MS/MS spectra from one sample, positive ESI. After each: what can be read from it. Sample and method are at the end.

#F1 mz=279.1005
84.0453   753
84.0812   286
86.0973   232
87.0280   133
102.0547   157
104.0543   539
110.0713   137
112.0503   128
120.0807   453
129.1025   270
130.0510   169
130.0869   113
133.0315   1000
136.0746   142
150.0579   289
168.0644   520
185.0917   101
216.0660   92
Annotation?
[M+H]+ of C10H18N2O5S, probably gamma-Glutamylmethionine, CSCCC(NC(=O)CCC(N)C(=O)O)C(=O)O. Class: Carboxylic acids and derivatives. (p = 0.75). Retention 1.3 min.
Candidates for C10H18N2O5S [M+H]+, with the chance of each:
gamma-Glutamylmethionine, CSCCC(NC(=O)CCC(N)C(=O)O)C(=O)O (0.75)
not listed (0.25)

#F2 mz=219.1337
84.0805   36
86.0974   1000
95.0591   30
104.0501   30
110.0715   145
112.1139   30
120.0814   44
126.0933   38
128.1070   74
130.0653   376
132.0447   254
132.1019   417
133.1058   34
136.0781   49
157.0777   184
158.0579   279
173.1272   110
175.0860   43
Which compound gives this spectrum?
Ion formula probably C9H19N2O4+. This spectrum alone may not be enough to confirm it. (p = 0.63). Retention 1.5 min.

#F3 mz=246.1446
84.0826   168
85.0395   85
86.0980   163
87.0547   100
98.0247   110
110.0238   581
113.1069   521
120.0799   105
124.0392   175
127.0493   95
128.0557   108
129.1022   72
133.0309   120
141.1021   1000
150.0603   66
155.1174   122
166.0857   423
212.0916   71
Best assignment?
Tentatively Asn-Leu, CC(C)CC(NC(=O)C(N)CC(N)=O)C(=O)O or a related isomer (C10H19N3O4, [M+H]+). Class: Carboxylic acids and derivatives. (p = 0.63). Retention 1.5 min.
Candidates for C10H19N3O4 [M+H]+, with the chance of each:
Asn-Leu, CC(C)CC(NC(=O)C(N)CC(N)=O)C(=O)O (0.63)
Asparaginyl-Isoleucine, CCC(C)C(NC(=O)C(N)CC(N)=O)C(=O)O (0.04)
not listed (0.33)

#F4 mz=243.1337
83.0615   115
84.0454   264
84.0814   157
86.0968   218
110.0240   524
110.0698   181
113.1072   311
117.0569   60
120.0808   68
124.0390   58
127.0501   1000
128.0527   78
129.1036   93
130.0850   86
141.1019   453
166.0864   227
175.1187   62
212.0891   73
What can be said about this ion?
Ion formula probably C11H19N2O4+. (p = 0.66). Retention 1.6 min.

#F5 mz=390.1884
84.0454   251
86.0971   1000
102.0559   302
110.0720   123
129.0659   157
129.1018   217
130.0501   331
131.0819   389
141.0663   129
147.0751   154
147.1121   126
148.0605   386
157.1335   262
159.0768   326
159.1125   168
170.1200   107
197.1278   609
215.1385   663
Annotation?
Peaks explained: 215.1385 C10H19N2O3+, 197.1278 C10H17N2O2+, 86.0971 C5H12N+. Tentatively Glu-Leu-Glu, CC(C)CC(NC(=O)C(N)CCC(=O)O)C(=O)NC(CCC(=O)O)C(=O)O or a related isomer (C16H27N3O8, [M+H]+). (p = 0.57). Retention 1.6 min.
Candidates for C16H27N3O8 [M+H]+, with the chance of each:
Glu-Leu-Glu, CC(C)CC(NC(=O)C(N)CCC(=O)O)C(=O)NC(CCC(=O)O)C(=O)O (0.57)
Glu-Ile-Glu, CCC(C)C(NC(=O)C(N)CCC(=O)O)C(=O)NC(CCC(=O)O)C(=O)O (0.04)
not listed (0.39)

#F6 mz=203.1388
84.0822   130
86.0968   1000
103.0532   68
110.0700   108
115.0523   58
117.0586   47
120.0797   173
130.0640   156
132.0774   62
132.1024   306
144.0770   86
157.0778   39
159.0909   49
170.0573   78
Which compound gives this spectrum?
Ion C9H19N2O3+, likely [M+H]+ of C9H18N2O3; structure open. A better scan would help confirm this. (p = 0.93). Retention 1.6 min.
Candidates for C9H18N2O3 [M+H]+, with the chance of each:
Ala-Ile, CCC(C)C(NC(=O)C(C)N)C(=O)O (0.22)
Ala-Leu, CC(C)CC(NC(=O)C(C)N)C(=O)O (0.04)
not listed (0.74)

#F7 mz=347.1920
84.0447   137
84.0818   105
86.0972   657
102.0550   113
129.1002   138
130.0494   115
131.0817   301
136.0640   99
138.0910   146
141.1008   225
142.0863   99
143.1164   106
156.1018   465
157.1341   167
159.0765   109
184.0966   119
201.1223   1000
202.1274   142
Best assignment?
Ion C14H27N4O6+, likely [M+H]+ of C14H26N4O6; structure open. (p = 0.87). Retention 1.7 min.

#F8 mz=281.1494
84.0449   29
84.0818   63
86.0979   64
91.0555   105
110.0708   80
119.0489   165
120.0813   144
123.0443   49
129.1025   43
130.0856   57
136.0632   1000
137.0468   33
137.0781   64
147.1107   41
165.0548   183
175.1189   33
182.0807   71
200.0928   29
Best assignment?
Main product ions: 182.0807 C9H12NO3+, 165.0548 C9H9O3+, 119.0489 C8H7O+, 84.0818 C5H10N+. Ion formula probably C14H21N2O4+. (p = 0.54). Retention 1.7 min.
Candidates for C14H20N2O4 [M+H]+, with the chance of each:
2-(5-aminopentanoylamino)-3-(4-hydroxyphenyl)propanoic acid, NCCCCC(=O)NC(Cc1ccc(O)cc1)C(=O)O (0.27)
Val-Tyr, CC(C)C(N)C(=O)NC(Cc1ccc(O)cc1)C(=O)O (0.06)
not listed (0.67)

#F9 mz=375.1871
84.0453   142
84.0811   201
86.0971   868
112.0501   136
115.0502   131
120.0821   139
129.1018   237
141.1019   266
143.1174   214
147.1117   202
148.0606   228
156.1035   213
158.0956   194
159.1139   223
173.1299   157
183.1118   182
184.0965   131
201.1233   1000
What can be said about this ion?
Fragment formulas: 201.1233 C9H17N2O3+, 86.0971 C5H12N+. Ion formula probably C15H27N4O7+. (p = 0.52). Retention 1.7 min.
Candidates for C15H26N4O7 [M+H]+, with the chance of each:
Asp-Ile-Gln, CCC(C)C(NC(=O)C(N)CC(=O)O)C(=O)NC(CCC(N)=O)C(=O)O (0.10)
Asn-Ile-Glu, CCC(C)C(NC(=O)C(N)CC(N)=O)C(=O)NC(CCC(=O)O)C(=O)O (0.04)
Leu-Asp-Gln, CC(C)CC(N)C(=O)NC(CC(=O)O)C(=O)NC(CCC(N)=O)C(=O)O (0.04)
not listed (0.82)

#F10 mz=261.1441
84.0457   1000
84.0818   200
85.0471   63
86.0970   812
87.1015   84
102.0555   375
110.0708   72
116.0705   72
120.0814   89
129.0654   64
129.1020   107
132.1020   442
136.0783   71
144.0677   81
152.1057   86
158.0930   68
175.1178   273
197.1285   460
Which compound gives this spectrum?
Fragment formulas: 197.1285 C10H17N2O2+, 86.0970 C5H12N+. Ion C11H21N2O5+, likely [M+H]+ of C11H20N2O5; structure open. (p = 0.96). Retention 1.8 min.
Candidates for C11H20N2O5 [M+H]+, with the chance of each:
Glu-Leu, CC(C)CC(NC(=O)C(N)CCC(=O)O)C(=O)O (0.50)
glutamylisoleucine, CCC(C)C(NC(=O)C(N)CCC(=O)O)C(=O)O (0.04)
not listed (0.46)

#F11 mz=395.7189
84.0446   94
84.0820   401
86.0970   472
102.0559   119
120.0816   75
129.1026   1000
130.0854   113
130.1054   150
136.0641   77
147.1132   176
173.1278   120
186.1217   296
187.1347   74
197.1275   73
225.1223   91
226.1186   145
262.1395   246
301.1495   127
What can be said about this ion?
Fragments with one fitting formula: 147.1132 C6H15N2O2+, 86.0970 C5H12N+, 84.0446 C4H6NO+. Retention 2.0 min.

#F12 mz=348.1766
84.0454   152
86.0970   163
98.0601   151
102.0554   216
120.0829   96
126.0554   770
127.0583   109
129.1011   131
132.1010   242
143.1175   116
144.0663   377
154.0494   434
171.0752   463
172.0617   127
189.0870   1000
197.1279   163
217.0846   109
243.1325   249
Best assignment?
Tentatively Ser-Glu-Ile, CCC(C)C(NC(=O)C(CCC(=O)O)NC(=O)C(N)CO)C(=O)O or a related isomer (C14H25N3O7, [M+H]+). (p = 0.51). Retention 2.3 min.
Candidates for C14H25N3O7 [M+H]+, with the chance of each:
Ser-Glu-Leu, CC(C)CC(NC(=O)C(CCC(=O)O)NC(=O)C(N)CO)C(=O)O (0.12)
Ser-Glu-Ile, CCC(C)C(NC(=O)C(CCC(=O)O)NC(=O)C(N)CO)C(=O)O (0.10)
not listed (0.78)

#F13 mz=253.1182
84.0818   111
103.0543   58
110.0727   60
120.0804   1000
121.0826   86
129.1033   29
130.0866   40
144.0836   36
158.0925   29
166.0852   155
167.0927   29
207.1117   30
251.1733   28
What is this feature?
Tentatively Ser-phe, NC(CO)C(=O)NC(Cc1ccccc1)C(=O)O or a related isomer (C12H16N2O4, [M+H]+). (p = 0.67). Retention 2.3 min.
Candidates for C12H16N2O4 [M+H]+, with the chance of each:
Ser-phe, NC(CO)C(=O)NC(Cc1ccccc1)C(=O)O (0.67)
not listed (0.33)

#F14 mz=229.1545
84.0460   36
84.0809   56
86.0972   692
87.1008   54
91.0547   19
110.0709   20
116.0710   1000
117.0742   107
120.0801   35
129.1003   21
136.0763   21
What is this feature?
Tentatively H-Ile-Pro-OH, CCC(C)C(N)C(=O)N1CCCC1C(=O)O or a related isomer (C11H20N2O3, [M+H]+). (p = 0.51). Retention 2.7 min.
Candidates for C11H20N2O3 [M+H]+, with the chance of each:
H-Ile-Pro-OH, CCC(C)C(N)C(=O)N1CCCC1C(=O)O (0.09)
Leucylproline, CC(C)CC(N)C(=O)N1CCCC1C(=O)O (0.09)
not listed (0.82)

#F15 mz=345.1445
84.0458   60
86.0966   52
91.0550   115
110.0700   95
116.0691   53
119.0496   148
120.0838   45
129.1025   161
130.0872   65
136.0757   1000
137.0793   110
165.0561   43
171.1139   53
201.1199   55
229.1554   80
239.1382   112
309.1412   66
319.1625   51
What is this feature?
Tentatively Tyr-Tyr, NC(Cc1ccc(O)cc1)C(=O)NC(Cc1ccc(O)cc1)C(=O)O or a related isomer (C18H20N2O5, [M+H]+). A better scan would help confirm this. (p = 0.55). Retention 2.9 min.
Candidates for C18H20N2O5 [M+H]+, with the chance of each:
Tyr-Tyr, NC(Cc1ccc(O)cc1)C(=O)NC(Cc1ccc(O)cc1)C(=O)O (0.55)
NC(Cc1ccc(OC(=O)C(N)Cc2ccc(O)cc2)cc1)C(=O)O (0.05)
NC(Cc1ccc(O)cc1)C(=O)OC(=O)C(N)Cc1ccc(O)cc1 (0.04)
not listed (0.36)

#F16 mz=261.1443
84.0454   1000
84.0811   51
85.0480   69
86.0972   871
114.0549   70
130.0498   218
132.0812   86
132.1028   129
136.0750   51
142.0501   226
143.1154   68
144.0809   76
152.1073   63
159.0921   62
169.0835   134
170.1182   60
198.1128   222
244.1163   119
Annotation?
Fragment formulas: 142.0501 C6H8NO3+, 86.0972 C5H12N+, 84.0454 C4H6NO+. [M+H]+ of C11H20N2O5; probably gamma-Glutamylleucine, CC(C)CC(NC(=O)CCC(N)C(=O)O)C(=O)O or a near isomer. Class: Carboxylic acids and derivatives. (p = 0.89). Retention 3.0 min.
Candidates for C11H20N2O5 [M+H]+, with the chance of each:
gamma-Glutamylleucine, CC(C)CC(NC(=O)CCC(N)C(=O)O)C(=O)O (0.47)
gamma-Glu-Ile, CCC(C)C(NC(=O)CCC(N)C(=O)O)C(=O)O (0.05)
CC(C)CC(NC(CCC(N)=O)C(=O)O)C(=O)O (0.04)
Glu-Leu, CC(C)CC(NC(=O)C(N)CCC(=O)O)C(=O)O (0.03)
not listed (0.41)

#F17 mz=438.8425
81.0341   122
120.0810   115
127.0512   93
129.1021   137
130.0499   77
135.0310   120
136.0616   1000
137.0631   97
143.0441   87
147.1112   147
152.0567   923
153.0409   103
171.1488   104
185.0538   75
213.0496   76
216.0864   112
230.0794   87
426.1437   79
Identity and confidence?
Fragments with one fitting formula: 130.0499 C5H8NO3+, 81.0341 C5H5O+. Retention 3.0 min.

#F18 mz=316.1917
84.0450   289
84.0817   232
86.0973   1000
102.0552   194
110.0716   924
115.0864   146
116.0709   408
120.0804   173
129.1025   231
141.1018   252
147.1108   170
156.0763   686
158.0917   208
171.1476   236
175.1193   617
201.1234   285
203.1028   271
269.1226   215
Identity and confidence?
Ion formula probably C19H26NO3+. This spectrum alone may not be enough to confirm it. Retention 3.1 min.

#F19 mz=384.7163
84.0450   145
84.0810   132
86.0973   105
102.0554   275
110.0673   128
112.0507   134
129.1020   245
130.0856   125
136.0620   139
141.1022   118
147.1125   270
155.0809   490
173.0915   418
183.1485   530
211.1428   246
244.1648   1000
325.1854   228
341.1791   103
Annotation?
Fragments with one fitting formula: 147.1125 C6H15N2O2+, 102.0554 C4H8NO2+, 84.0450 C4H6NO+. Retention 3.1 min.

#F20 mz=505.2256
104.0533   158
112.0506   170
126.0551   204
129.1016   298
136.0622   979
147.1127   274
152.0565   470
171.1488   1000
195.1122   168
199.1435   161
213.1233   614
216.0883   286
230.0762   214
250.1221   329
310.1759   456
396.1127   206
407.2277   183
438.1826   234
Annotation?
Ranked ion formulas (unconfirmed): C19H33N6O10+ 0.09. Fragments with one fitting formula: 147.1127 C6H15N2O2+, 136.0622 C5H6N5+, 126.0551 C6H8NO2+. Retention 3.1 min.

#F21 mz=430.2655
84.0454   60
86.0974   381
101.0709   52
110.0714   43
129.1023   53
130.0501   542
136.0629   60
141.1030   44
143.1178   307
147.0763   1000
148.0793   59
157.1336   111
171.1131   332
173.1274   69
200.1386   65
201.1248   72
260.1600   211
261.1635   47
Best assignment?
Ion C19H36N5O6+, likely [M+H]+ of C19H35N5O6; structure open. (p = 0.87). Retention 3.1 min.

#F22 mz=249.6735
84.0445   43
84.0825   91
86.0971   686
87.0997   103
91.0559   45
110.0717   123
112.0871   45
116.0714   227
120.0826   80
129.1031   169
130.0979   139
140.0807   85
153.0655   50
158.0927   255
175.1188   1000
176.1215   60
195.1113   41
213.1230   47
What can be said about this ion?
Unknown. Retention 3.1 min.

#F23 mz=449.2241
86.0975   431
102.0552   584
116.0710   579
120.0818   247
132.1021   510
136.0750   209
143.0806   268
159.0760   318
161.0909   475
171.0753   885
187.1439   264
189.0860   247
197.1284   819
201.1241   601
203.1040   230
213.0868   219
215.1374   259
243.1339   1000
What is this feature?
Main product ions: 243.1339 C11H19N2O4+, 201.1241 C9H17N2O3+, 197.1284 C10H17N2O2+. Ion C18H33N4O9+, likely [M+H]+ of C18H32N4O9; structure open. (p = 0.87). Retention 3.2 min.
Candidates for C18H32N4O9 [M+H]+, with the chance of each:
CC(C)CC(NC(=O)C(CCC(=O)O)NC(=O)C(NC(=O)C(N)CO)C(C)O)C(=O)O (in silico) (0.11)
CCC(C)C(NC(=O)C(CCC(=O)O)NC(=O)C(NC(=O)C(N)CO)C(C)O)C(=O)O (in silico) (0.05)
not listed (0.84)

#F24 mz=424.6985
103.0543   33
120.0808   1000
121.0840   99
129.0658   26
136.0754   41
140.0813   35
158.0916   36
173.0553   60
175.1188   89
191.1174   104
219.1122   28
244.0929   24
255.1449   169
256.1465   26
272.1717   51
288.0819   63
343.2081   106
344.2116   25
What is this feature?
Fragments with one fitting formula: 173.0553 C6H9N2O4+. Retention 3.2 min.

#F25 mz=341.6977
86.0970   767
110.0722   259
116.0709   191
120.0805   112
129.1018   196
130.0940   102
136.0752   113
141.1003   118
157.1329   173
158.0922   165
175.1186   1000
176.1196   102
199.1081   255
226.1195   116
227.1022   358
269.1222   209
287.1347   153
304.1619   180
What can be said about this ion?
Fragments with one fitting formula: 116.0709 C5H10NO2+, 86.0970 C5H12N+. Retention 3.2 min.

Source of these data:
Organism: Kyphosus cinerascens
Mass spectrometer: maXis
Preparation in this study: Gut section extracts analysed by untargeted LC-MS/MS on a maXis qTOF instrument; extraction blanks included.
Treatment: wild diet
Setting: wild-caught
Material: pyloric caeca
Data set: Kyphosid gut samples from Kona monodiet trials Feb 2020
